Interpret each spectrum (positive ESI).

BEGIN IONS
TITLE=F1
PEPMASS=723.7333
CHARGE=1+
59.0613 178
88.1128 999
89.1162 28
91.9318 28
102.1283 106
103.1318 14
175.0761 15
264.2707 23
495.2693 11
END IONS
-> Tentative formulas, best first: C46H95N2O3+, score 0.81. Top candidate: [M+H]+ of C46H94N2O3. If C46H95N2O3+: main product ions: 102.1283 C6H16N+, 88.1128 C5H14N+, 59.0613 C2H7N2+. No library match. tR 14.9 min.

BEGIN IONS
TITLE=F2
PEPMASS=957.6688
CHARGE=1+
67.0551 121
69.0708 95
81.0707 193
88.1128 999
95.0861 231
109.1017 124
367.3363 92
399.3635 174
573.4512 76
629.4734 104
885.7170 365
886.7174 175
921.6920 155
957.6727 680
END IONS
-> Mass differences fit HCl to 921.6920. Low-mass fragments fit 109.1017 C8H13+, 95.0861 C7H11+, 88.1128 C5H14N+, 81.0707 C6H9+, 69.0708 C5H9+, 67.0551 C5H7+. No confident formula. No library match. tR 14.9 min.

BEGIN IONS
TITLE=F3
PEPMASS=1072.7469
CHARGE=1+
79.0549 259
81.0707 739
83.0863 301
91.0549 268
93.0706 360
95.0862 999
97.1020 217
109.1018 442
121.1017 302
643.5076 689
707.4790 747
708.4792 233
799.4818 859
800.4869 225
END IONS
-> Low-mass fragments fit 121.1017 C9H13+, 109.1018 C8H13+, 97.1020 C7H13+, 95.0862 C7H11+, 93.0706 C7H9+, 91.0549 C7H7+, 83.0863 C6H11+, 81.0707 C6H9+, 79.0549 C6H7+. No confident formula. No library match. tR 14.9 min.

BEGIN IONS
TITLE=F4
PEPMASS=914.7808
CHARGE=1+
67.0551 847 C5H7+
79.0551 407 C6H7+
81.0706 999 C6H9+
83.0862 318 C6H11+
91.0550 381 C7H7+
93.0706 632 C7H9+
95.0862 725 C7H11+
105.0706 389 C8H9+
107.0862 386 C8H11+
109.1017 400 C8H13+
121.1015 383 C9H13+
597.4896 375 C39H65O4+
879.7435 902 C57H99O6+ (loss of H2O + NH3)
880.7466 429
END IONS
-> Ion formula probably C57H104NO7+. Confidence 0.88. tR 14.9 min.

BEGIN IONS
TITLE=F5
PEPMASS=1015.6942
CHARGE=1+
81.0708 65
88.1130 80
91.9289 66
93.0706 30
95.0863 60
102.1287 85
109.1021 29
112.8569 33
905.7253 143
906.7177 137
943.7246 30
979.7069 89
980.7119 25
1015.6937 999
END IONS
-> Low-mass fragments fit 109.1021 C8H13+, 102.1287 C6H16N+, 95.0863 C7H11+, 93.0706 C7H9+, 88.1130 C5H14N+, 81.0708 C6H9+. No confident formula. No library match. tR 14.9 min.

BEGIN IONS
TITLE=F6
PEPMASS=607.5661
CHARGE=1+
57.0708 360 C4H9+
67.0551 146 C5H7+
69.0707 123 C5H9+
71.0863 443 C5H11+
81.0707 213 C6H9+
83.0863 143 C6H11+
85.1019 265 C6H13+
95.0862 337 C7H11+
97.1018 125 C7H13+
109.1017 155 C8H13+
111.1174 53 C8H15+
123.1172 58 C9H15+
267.2686 48 C18H35O+
607.5668 999 C39H75O4+ (precursor)
END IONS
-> Ion C39H75O4+, likely [M+H-H2O]+ of C39H76O5; structure open. Confidence 0.88. tR 14.9 min.

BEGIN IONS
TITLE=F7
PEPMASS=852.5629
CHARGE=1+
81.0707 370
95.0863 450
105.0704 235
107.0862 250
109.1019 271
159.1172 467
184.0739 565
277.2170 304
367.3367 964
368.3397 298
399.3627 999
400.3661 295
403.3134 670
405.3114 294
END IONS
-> Low-mass fragments fit 109.1019 C8H13+, 107.0862 C8H11+, 105.0704 C8H9+, 95.0863 C7H11+, 81.0707 C6H9+. No confident formula. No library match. tR 14.9 min.

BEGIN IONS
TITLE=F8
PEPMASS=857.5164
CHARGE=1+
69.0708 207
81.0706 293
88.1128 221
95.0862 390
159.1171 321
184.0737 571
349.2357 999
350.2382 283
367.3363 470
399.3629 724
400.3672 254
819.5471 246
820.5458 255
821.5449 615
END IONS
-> Mass differences fit HCl to 821.5449. Low-mass fragments fit 95.0862 C7H11+, 88.1128 C5H14N+, 81.0706 C6H9+, 69.0708 C5H9+. No confident formula. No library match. tR 14.9 min.

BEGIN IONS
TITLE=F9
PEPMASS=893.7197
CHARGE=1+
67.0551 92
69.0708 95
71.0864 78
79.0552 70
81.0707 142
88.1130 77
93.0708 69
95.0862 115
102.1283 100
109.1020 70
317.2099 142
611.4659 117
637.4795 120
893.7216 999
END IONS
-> Low-mass fragments fit 109.1020 C8H13+, 102.1283 C6H16N+, 95.0862 C7H11+, 93.0708 C7H9+, 88.1130 C5H14N+, 81.0707 C6H9+, 79.0552 C6H7+, 71.0864 C5H11+, 69.0708 C5H9+, 67.0551 C5H7+. No confident formula. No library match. tR 14.9 min.

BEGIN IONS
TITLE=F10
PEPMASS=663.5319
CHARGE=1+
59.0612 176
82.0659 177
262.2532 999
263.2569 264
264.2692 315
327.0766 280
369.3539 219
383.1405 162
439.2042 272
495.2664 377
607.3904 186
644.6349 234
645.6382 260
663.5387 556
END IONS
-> Composition C39H76KO5+; not identified further. This ion alone may not settle the call. Some main peaks are unassigned, so the spectrum may be mixed. tR 14.9 min.

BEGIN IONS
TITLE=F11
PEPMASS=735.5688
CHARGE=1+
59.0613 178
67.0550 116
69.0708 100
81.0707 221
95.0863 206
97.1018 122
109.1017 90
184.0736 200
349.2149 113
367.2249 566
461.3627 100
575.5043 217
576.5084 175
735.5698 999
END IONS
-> Low-mass fragments fit 109.1017 C8H13+, 97.1018 C7H13+, 95.0863 C7H11+, 81.0707 C6H9+, 69.0708 C5H9+, 67.0550 C5H7+, 59.0613 C2H7N2+. No confident formula. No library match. tR 14.9 min.

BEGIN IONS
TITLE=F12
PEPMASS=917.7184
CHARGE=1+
67.0551 100 C5H7+
69.0708 54 C5H9+
71.0863 46 C5H11+
81.0706 117 C6H9+
83.0865 55 C6H11+
88.1129 52
91.9295 44
95.0862 133 C7H11+
109.1019 77 C8H13+
341.2112 46
343.2271 60
637.4829 49
661.4817 76 C41H66NaO5+
917.7218 999 C57H98NaO7+ (precursor)
END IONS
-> Ion formula probably C57H98NaO7+. tR 14.9 min.

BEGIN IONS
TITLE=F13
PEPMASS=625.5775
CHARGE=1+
57.0708 471 C4H9+
67.0551 166 C5H7+
69.0707 163 C5H9+
71.0864 587 C5H11+
81.0707 291 C6H9+
83.0863 191 C6H11+
85.1020 359 C6H13+
95.0862 380 C7H11+
97.1019 165 C7H13+
109.1018 205 C8H13+
341.3057 996 C21H41O3+
342.3095 140
607.5667 999 C39H75O4+ (loss of H2O)
608.5701 300
END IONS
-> Ion C39H77O5+, likely [M+H]+ of C39H76O5; structure open. Confidence 1.00. tR 14.9 min.

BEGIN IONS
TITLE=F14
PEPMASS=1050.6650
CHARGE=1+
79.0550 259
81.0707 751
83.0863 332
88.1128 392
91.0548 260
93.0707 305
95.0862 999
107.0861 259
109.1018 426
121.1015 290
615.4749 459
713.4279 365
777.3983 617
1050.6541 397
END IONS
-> Low-mass fragments fit 121.1015 C9H13+, 109.1018 C8H13+, 107.0861 C8H11+, 95.0862 C7H11+, 93.0707 C7H9+, 91.0548 C7H7+, 88.1128 C5H14N+, 83.0863 C6H11+, 81.0707 C6H9+, 79.0550 C6H7+. No confident formula. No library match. tR 14.9 min.

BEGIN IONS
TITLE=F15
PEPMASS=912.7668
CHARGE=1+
67.0551 778 C5H7+
69.0707 453 C5H9+
79.0550 369 C6H7+
81.0707 898 C6H9+
83.0863 380 C6H11+
93.0705 372 C7H9+
95.0862 999 C7H11+
109.1017 461 C8H13+
117.0704 381 C9H9+
131.0859 367 C10H11+
285.2222 388 C20H29O+
575.5036 692 C37H67O4+
577.5215 693 C37H69O4+
877.7211 381
END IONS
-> Ion formula probably C57H102NO7+. tR 14.9 min.

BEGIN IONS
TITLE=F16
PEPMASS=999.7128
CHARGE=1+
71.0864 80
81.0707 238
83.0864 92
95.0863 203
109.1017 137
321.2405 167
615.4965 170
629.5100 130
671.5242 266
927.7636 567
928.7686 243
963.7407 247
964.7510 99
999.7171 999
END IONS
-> Mass differences fit HCl to 963.7407. Low-mass fragments fit 109.1017 C8H13+, 95.0863 C7H11+, 83.0864 C6H11+, 81.0707 C6H9+, 71.0864 C5H11+. No confident formula. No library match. tR 14.9 min.

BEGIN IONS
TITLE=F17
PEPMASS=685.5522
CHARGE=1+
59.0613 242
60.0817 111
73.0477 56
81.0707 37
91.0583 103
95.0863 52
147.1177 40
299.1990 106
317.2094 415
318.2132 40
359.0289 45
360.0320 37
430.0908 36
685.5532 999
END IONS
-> Low-mass fragments fit 147.1177 C11H15+, 95.0863 C7H11+, 81.0707 C6H9+, 60.0817 C3H10N+, 59.0613 C2H7N2+. No confident formula. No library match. tR 14.9 min.

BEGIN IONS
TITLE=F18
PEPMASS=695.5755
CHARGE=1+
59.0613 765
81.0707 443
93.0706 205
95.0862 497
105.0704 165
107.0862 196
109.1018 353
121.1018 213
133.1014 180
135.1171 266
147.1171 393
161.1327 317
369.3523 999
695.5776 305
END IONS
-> Low-mass fragments fit 121.1018 C9H13+, 109.1018 C8H13+, 107.0862 C8H11+, 105.0704 C8H9+, 95.0862 C7H11+, 93.0706 C7H9+, 81.0707 C6H9+, 59.0613 C2H7N2+. No confident formula. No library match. tR 15.0 min.

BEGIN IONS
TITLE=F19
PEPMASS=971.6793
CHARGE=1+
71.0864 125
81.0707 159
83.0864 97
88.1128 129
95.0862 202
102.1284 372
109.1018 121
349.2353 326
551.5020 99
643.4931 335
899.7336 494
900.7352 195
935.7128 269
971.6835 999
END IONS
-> Mass differences fit HCl to 935.7128. Low-mass fragments fit 109.1018 C8H13+, 102.1284 C6H16N+, 95.0862 C7H11+, 88.1128 C5H14N+, 83.0864 C6H11+, 81.0707 C6H9+, 71.0864 C5H11+. No confident formula. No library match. tR 15.0 min.

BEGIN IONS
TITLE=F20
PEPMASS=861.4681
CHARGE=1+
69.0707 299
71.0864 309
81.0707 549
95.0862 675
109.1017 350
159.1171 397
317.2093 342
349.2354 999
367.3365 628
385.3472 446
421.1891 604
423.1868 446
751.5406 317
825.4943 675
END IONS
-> Mass differences fit HCl to 825.4943. Low-mass fragments fit 109.1017 C8H13+, 95.0862 C7H11+, 81.0707 C6H9+, 71.0864 C5H11+, 69.0707 C5H9+. No confident formula. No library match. tR 15.0 min.

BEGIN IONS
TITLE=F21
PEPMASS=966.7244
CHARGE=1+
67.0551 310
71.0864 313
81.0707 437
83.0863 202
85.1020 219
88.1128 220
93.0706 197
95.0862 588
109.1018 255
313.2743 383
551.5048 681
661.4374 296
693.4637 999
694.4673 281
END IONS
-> Low-mass fragments fit 109.1018 C8H13+, 95.0862 C7H11+, 93.0706 C7H9+, 88.1128 C5H14N+, 85.1020 C6H13+, 83.0863 C6H11+, 81.0707 C6H9+, 71.0864 C5H11+, 67.0551 C5H7+. No confident formula. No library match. tR 15.0 min.

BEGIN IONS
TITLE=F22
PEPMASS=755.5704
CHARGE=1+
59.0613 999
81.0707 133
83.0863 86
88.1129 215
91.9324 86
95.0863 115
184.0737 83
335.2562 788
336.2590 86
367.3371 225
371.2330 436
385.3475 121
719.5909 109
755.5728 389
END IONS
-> Low-mass fragments fit 95.0863 C7H11+, 88.1129 C5H14N+, 83.0863 C6H11+, 81.0707 C6H9+, 59.0613 C2H7N2+. No confident formula. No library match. tR 15.0 min.

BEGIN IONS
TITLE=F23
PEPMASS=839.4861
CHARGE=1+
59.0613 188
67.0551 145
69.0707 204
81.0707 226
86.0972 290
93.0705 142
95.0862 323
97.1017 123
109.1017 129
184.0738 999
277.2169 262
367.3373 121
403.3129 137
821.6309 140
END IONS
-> Low-mass fragments fit 109.1017 C8H13+, 97.1017 C7H13+, 95.0862 C7H11+, 93.0705 C7H9+, 86.0972 C5H12N+, 81.0707 C6H9+, 69.0707 C5H9+, 67.0551 C5H7+, 59.0613 C2H7N2+. No confident formula. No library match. tR 15.0 min.

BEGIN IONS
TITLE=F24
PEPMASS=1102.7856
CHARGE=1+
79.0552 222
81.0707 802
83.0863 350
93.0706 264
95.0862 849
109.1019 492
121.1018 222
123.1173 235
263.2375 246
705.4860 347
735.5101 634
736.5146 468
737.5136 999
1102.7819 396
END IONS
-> Low-mass fragments fit 123.1173 C9H15+, 121.1018 C9H13+, 109.1019 C8H13+, 95.0862 C7H11+, 93.0706 C7H9+, 83.0863 C6H11+, 81.0707 C6H9+, 79.0552 C6H7+. No confident formula. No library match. tR 15.0 min.

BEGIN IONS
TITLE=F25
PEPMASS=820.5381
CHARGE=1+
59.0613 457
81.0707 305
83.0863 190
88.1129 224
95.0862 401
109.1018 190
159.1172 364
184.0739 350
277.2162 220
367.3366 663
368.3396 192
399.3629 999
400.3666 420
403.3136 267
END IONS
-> Low-mass fragments fit 109.1018 C8H13+, 95.0862 C7H11+, 88.1129 C5H14N+, 83.0863 C6H11+, 81.0707 C6H9+, 59.0613 C2H7N2+. No confident formula. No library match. tR 15.0 min.

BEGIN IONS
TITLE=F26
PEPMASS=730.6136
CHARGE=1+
69.0707 132 C5H9+
81.0707 244 C6H9+
95.0862 258 C7H11+
107.0862 126 C8H11+
109.1018 241 C8H13+
121.1016 154 C9H13+
135.1172 208 C10H15+
147.1172 347 C11H15+
149.1330 129 C11H17+
161.1328 320 C12H17+
175.1486 124 C13H19+
184.0740 183
369.3522 999 C27H45+
370.3559 214
END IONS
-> Tentatively the lipid CE 22:6;O (C49H76O3, [M+NH4]+). Confidence 0.54. tR 15.0 min.

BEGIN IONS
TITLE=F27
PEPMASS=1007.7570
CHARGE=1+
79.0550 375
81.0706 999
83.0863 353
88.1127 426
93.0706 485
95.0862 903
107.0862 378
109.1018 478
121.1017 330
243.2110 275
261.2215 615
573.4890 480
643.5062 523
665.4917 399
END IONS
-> Low-mass fragments fit 121.1017 C9H13+, 109.1018 C8H13+, 107.0862 C8H11+, 95.0862 C7H11+, 93.0706 C7H9+, 88.1127 C5H14N+, 83.0863 C6H11+, 81.0706 C6H9+, 79.0550 C6H7+. No confident formula. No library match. tR 15.0 min.

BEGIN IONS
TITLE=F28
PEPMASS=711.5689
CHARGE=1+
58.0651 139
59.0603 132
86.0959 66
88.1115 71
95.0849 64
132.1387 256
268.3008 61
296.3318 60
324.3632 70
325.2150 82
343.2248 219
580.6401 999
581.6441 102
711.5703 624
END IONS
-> Ion formula probably C47H76NaO3+. Some main peaks are unassigned, so the spectrum may be mixed. tR 15.0 min.

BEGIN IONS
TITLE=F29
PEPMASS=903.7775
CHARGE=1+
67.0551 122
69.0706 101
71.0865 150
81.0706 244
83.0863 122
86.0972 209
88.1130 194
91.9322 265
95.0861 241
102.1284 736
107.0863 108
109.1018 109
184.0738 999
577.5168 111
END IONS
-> Low-mass fragments fit 109.1018 C8H13+, 107.0863 C8H11+, 102.1284 C6H16N+, 95.0861 C7H11+, 88.1130 C5H14N+, 86.0972 C5H12N+, 83.0863 C6H11+, 81.0706 C6H9+, 71.0865 C5H11+, 69.0706 C5H9+, 67.0551 C5H7+. No confident formula. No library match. tR 15.0 min.

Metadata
Species: Homo sapiens
Mass spectrometer: Q-Exactive
Preparation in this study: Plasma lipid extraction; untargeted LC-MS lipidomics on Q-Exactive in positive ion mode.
Method: positive mode LC-MS, Q-Exactive
Material: plasma
Clinical group: normal control
Study: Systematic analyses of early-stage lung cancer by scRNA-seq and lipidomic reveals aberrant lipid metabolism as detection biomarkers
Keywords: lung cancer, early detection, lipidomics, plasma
